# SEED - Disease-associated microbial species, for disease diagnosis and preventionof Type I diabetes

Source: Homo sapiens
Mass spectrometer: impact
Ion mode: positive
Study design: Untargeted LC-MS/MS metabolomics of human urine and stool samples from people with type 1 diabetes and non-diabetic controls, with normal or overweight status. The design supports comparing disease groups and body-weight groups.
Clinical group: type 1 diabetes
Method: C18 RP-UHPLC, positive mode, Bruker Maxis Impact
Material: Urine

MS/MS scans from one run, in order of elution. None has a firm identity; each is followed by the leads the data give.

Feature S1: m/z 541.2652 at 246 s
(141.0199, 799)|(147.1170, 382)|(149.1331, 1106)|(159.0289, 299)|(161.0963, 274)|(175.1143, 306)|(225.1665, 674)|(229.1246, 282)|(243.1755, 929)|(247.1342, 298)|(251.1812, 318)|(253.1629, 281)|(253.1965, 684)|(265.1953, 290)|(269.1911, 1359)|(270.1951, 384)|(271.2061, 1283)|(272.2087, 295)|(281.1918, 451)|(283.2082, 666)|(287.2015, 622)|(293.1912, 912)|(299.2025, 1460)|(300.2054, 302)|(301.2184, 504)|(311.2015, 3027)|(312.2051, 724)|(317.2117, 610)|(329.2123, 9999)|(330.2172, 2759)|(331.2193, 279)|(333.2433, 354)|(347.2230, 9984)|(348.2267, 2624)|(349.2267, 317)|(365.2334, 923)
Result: Tentatively CC12CCC(OC3OC(C(=O)O)C(O)C(O)C3O)CC1CCC1C2C(=O)CC2(C)C1CCC2(O)C(=O)CO or a related isomer (C27H40O11, [M+H]+). Likely class: Steroids and steroid derivatives. (p = 0.52).
Peak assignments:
  149.1331 C11H17+
  243.1755 C17H23O+
  253.1965 C19H25+
  269.1911 C19H25O+
  271.2061 C19H27O+
  281.1918 C20H25O+
  287.2015 C19H27O2+
  293.1912 C21H25O+
  299.2025 C20H27O2+
  311.2015 C21H27O2+
  317.2117 C20H29O3+
  329.2123 C21H29O3+
  347.2230 C21H31O4+
  365.2334 C21H33O5+
Possible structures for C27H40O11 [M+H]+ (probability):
  CC12CCC(OC3OC(C(=O)O)C(O)C(O)C3O)CC1CCC1C2C(=O)CC2(C)C1CCC2(O)C(=O)CO 0.33
  CC12CCC(O)CC1CCC1C2C(=O)CC2(C)C1CCC2(O)C(=O)COC1OC(C(=O)O)C(O)C(O)C1O 0.23
  something else 0.44

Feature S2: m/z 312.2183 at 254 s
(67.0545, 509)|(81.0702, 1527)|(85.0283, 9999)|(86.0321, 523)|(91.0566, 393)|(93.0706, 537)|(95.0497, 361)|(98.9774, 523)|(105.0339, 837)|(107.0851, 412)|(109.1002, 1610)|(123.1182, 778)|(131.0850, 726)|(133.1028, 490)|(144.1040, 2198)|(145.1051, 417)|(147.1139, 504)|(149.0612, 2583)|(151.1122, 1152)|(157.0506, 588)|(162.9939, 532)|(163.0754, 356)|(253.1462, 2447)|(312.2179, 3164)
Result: Ion formula probably C17H30NO4+. A better scan would help confirm this. (p = 0.88).
Peak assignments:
  67.0545 C5H7+
  81.0702 C6H9+
  85.0283 C4H5O2+
  93.0706 C7H9+
  105.0339 C7H5O+
  107.0851 C8H11+
  131.0850 C10H11+
  151.1122 C10H15O+
  157.0506 C7H9O4+
  312.2179 C17H30NO4+ precursor

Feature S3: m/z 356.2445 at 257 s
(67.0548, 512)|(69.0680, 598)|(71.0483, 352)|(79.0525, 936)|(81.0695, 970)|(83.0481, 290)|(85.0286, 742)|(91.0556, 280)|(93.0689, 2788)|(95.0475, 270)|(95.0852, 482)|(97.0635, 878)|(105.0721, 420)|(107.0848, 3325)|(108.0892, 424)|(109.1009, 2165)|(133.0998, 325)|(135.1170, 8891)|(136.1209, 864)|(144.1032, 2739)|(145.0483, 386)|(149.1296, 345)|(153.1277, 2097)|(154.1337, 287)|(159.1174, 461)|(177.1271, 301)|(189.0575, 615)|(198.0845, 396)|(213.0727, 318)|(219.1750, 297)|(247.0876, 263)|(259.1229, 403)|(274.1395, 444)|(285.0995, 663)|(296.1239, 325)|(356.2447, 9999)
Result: Ion formula probably C19H34NO5+. A better scan would help confirm this. (p = 0.78).
Peak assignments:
  67.0548 C5H7+
  81.0695 C6H9+
  85.0286 C4H5O2+
  95.0852 C7H11+
  107.0848 C8H11+
  109.1009 C8H13+
  135.1170 C10H15+
  153.1277 C10H17O+
  159.1174 C12H15+
  356.2447 C19H34NO5+ precursor

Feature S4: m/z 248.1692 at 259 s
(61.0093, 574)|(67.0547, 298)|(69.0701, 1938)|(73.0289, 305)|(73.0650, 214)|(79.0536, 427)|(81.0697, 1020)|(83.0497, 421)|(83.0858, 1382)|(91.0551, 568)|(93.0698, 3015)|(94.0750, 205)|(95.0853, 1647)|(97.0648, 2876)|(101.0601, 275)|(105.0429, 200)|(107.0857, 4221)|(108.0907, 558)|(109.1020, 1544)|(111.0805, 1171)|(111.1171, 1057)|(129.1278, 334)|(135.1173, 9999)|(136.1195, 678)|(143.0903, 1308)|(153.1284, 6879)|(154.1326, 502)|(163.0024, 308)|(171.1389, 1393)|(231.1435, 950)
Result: The ion is C12H26NO2S+. A better scan would help confirm this. (p = 0.93).
Peak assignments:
  69.0701 C5H9+
  79.0536 C6H7+
  81.0697 C6H9+
  83.0497 C5H7O+
  83.0858 C6H11+
  91.0551 C7H7+
  93.0698 C7H9+
  95.0853 C7H11+
  97.0648 C6H9O+
  107.0857 C8H11+
  109.1020 C8H13+
  111.0805 C7H11O+
  111.1171 C8H15+
  135.1173 C10H15+
  153.1284 C10H17O+
  171.1389 C10H19O2+

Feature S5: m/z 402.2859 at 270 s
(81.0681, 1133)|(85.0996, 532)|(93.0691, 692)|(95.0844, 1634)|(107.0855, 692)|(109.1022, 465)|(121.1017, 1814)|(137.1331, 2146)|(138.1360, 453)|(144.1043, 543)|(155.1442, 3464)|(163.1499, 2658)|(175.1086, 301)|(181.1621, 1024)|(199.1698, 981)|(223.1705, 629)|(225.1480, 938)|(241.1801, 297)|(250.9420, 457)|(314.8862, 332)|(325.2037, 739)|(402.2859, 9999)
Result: Fragments with one fitting formula: 137.1331 C10H17+, 121.1017 C9H13+, 109.1022 C8H13+, 107.0855 C8H11+. No confident formula. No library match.

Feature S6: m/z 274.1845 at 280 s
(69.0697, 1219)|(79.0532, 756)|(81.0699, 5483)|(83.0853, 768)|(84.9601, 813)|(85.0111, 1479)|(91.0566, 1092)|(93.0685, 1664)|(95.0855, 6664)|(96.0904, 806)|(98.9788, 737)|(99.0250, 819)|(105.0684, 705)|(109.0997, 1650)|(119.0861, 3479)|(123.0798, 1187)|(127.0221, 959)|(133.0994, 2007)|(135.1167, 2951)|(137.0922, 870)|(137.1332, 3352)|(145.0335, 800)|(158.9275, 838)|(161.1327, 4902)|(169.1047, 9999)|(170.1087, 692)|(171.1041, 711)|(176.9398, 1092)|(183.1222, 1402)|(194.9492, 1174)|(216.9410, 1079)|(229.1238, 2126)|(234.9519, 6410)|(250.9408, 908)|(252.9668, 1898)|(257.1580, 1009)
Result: Ion formula probably C14H28NO2S+. A better scan would help confirm this. (p = 0.75).
Peak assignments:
  69.0697 C5H9+
  81.0699 C6H9+
  83.0853 C6H11+
  85.0111 C4H5S+
  95.0855 C7H11+
  119.0861 C9H11+
  123.0798 C8H11O+
  127.0221 C6H7OS+
  135.1167 C10H15+
  137.1332 C10H17+
  161.1327 C12H17+
  169.1047 C10H17S+
  257.1580 C14H25O2S+

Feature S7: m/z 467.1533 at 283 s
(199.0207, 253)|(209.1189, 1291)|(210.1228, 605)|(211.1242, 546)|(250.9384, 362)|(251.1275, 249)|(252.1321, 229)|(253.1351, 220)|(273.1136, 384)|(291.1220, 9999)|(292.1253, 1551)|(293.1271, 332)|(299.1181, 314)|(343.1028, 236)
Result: Ion C20H28NaO11+, likely [M+Na]+ of C20H28O11; structure open. (p = 0.89)

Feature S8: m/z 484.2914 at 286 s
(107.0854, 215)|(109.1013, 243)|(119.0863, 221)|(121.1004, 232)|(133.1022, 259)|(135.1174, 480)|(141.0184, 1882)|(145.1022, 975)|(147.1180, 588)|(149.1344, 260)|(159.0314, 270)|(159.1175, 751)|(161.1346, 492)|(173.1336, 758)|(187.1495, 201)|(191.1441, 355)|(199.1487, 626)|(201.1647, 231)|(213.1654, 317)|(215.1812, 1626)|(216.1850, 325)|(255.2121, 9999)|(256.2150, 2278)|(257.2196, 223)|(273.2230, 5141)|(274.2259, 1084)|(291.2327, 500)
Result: Likely Androsterone glucuronide, CC12CCC3C(CCC4CC(OC5OC(C(=O)O)C(O)C(O)C5O)CCC43C)C1CCC2=O or a close isomer (C25H38O8, [M+NH4]+). Likely class: Steroids and steroid derivatives. (p = 0.75).
Peak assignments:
  135.1174 C10H15+
  141.0184 C6H5O4+
  145.1022 C11H13+
  147.1180 C11H15+
  159.1175 C12H15+
  173.1336 C13H17+
  199.1487 C15H19+
  255.2121 C19H27+
  273.2230 C19H29O+
  291.2327 C19H31O2+
Possible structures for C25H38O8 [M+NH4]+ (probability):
  Androsterone glucuronide, CC12CCC3C(CCC4CC(OC5OC(C(=O)O)C(O)C(O)C5O)CCC43C)C1CCC2=O 0.75
  5alpha-dihydrotestosterone 17-O-(beta-glucuronate), CC12CCC(=O)CC1CCC1C2CCC2(C)C(OC3OC(C(=O)O)C(O)C(O)C3O)CCC12 0.05
  something else 0.20

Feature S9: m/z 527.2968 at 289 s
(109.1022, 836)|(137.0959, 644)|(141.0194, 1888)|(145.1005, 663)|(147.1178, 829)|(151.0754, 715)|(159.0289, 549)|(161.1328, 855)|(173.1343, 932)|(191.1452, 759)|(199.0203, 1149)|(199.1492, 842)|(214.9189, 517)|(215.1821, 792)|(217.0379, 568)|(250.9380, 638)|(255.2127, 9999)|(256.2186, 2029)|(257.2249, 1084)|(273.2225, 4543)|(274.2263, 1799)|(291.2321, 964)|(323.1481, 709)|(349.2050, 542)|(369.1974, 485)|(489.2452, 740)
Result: Fragments with one fitting formula: 161.1328 C12H17+, 147.1178 C11H15+, 109.1022 C8H13+. No confident formula. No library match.

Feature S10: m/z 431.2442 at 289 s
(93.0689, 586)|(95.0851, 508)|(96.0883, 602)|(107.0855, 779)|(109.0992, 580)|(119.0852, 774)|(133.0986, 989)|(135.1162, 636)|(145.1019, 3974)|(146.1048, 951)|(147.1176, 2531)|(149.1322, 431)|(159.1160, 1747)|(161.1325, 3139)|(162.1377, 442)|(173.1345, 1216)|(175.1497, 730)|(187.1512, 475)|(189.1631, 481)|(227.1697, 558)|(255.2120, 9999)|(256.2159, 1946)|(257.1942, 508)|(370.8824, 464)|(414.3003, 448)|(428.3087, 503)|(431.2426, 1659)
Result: Likely Androsterone glucuronide, CC12CCC3C(CCC4CC(OC5OC(C(=O)O)C(O)C(O)C5O)CCC43C)C1CCC2=O or a close isomer (C25H38O8, [M+H-2H2O]+). Likely class: Steroids and steroid derivatives. (p = 0.80).
Peak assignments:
  95.0851 C7H11+
  107.0855 C8H11+
  119.0852 C9H11+
  135.1162 C10H15+
  145.1019 C11H13+
  147.1176 C11H15+
  149.1322 C11H17+
  161.1325 C12H17+
  189.1631 C14H21+
  255.2120 C19H27+
  431.2426 C25H35O6+ precursor
Possible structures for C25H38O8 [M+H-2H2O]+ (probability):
  Androsterone glucuronide, CC12CCC3C(CCC4CC(OC5OC(C(=O)O)C(O)C(O)C5O)CCC43C)C1CCC2=O 0.80
  5alpha-dihydrotestosterone 17-O-(beta-glucuronate), CC12CCC(=O)CC1CCC1C2CCC2(C)C(OC3OC(C(=O)O)C(O)C(O)C3O)CCC12 0.06
  something else 0.14

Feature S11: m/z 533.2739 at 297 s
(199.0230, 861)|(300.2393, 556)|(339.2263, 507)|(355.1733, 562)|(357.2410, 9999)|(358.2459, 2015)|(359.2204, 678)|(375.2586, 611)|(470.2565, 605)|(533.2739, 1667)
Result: Ion C27H42NaO9+, likely [M+Na]+ of C27H42O9; structure open. Likely class: Steroids and steroid derivatives. (p = 0.87).
Peak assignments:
  199.0230 C8H7O6+
  355.1733 C16H28NaO7+
  357.2410 C21H34NaO3+
  533.2739 C27H42NaO9+ precursor
Possible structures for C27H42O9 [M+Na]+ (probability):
  17alpha-hydroxypregnanolone glucuronide, CC(=O)C1(O)CCC2C3CCC4CC(OC5OC(C(=O)O)C(O)C(O)C5O)CCC4(C)C3CCC21C 0.08
  CC12CCC(O)CC1CCC1C2CCC2(C)C(C(=O)COC3OC(C(=O)O)C(O)C(O)C3O)CCC12 0.06
  something else 0.86

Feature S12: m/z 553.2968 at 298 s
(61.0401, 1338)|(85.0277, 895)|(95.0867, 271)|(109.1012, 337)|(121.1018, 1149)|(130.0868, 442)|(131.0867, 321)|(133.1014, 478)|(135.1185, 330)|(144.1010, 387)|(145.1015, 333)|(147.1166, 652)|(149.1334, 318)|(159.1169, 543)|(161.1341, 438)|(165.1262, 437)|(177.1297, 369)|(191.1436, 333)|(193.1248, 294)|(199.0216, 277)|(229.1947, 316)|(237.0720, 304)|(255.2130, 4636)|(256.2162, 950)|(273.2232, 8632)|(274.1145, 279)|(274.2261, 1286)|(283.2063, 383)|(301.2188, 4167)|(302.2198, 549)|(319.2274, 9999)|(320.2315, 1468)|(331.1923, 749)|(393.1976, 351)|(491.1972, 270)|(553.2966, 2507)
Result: Fragments with one fitting formula: 159.1169 C12H15+, 147.1166 C11H15+, 121.1018 C9H13+, 85.0277 C4H5O2+. No confident formula. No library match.

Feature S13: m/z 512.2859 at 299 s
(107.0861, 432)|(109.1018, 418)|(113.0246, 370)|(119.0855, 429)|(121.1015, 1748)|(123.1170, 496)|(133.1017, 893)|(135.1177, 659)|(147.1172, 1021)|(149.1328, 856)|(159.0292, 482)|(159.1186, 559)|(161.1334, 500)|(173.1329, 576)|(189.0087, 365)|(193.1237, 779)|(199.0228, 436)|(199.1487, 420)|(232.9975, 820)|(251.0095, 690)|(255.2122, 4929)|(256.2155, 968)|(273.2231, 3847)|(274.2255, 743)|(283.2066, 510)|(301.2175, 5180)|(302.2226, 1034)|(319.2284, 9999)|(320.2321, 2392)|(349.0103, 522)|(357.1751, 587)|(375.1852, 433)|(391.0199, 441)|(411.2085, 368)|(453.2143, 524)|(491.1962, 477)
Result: Ion C26H42NO9+, likely [M+NH4]+ of C26H38O9; structure open. (p = 0.88).
Peak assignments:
  107.0861 C8H11+
  109.1018 C8H13+
  119.0855 C9H11+
  121.1015 C9H13+
  123.1170 C9H15+
  133.1017 C10H13+
  135.1177 C10H15+
  147.1172 C11H15+
  149.1328 C11H17+
  159.0292 C6H7O5+
  161.1334 C12H17+
  173.1329 C13H17+
  193.1237 C12H17O2+
  199.1487 C15H19+
  255.2122 C19H27+
  273.2231 C19H29O+
  283.2066 C20H27O+
  301.2175 C20H29O2+
  319.2284 C20H31O3+
  453.2143 C23H33O9+

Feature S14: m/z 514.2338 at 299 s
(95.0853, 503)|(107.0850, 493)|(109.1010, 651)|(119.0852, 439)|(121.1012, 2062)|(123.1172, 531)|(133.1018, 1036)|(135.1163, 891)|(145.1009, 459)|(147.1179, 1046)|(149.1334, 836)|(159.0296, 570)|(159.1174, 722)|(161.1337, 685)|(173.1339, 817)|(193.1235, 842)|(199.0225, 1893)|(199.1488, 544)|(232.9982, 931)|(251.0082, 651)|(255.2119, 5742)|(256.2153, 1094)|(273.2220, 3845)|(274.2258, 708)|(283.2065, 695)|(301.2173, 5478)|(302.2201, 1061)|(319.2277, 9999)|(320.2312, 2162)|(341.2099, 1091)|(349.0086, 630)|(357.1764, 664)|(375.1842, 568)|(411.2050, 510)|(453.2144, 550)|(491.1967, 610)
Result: Fragments with one fitting formula: 159.1174 C12H15+, 149.1334 C11H17+, 147.1179 C11H15+, 135.1163 C10H15+, 133.1018 C10H13+, 123.1172 C9H15+, 121.1012 C9H13+, 109.1010 C8H13+, 95.0853 C7H11+. No confident formula. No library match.

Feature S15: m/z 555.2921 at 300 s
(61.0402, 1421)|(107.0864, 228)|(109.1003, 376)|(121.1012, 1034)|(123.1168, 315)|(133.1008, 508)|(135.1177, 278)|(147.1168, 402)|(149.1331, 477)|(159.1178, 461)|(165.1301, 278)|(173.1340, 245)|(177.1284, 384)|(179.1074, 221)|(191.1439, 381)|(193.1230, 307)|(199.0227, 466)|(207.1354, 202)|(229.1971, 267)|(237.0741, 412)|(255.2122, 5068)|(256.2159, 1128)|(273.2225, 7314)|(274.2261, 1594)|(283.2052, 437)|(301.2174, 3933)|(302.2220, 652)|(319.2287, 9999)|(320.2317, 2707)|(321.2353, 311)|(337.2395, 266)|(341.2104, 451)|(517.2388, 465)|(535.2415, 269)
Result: Fragments with one fitting formula: 133.1008 C10H13+, 121.1012 C9H13+. No confident formula. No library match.

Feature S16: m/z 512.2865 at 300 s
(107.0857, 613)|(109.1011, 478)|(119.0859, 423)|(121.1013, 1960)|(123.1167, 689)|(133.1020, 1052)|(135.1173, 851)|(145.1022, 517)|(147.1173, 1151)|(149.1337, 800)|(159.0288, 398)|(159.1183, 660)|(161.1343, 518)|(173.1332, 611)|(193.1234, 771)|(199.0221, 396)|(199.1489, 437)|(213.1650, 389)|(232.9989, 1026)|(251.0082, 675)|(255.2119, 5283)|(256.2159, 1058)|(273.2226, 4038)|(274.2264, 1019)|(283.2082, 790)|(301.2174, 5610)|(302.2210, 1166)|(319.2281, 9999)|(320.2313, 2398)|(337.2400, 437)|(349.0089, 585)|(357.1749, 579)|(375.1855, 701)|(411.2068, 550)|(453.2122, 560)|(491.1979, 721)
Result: Ion C26H42NO9+, likely [M+NH4]+ of C26H38O9; structure open. (p = 0.88).
Peak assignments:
  107.0857 C8H11+
  109.1011 C8H13+
  119.0859 C9H11+
  121.1013 C9H13+
  123.1167 C9H15+
  133.1020 C10H13+
  135.1173 C10H15+
  145.1022 C11H13+
  147.1173 C11H15+
  149.1337 C11H17+
  173.1332 C13H17+
  193.1234 C12H17O2+
  199.1489 C15H19+
  255.2119 C19H27+
  273.2226 C19H29O+
  301.2174 C20H29O2+
  319.2281 C20H31O3+
  453.2122 C23H33O9+
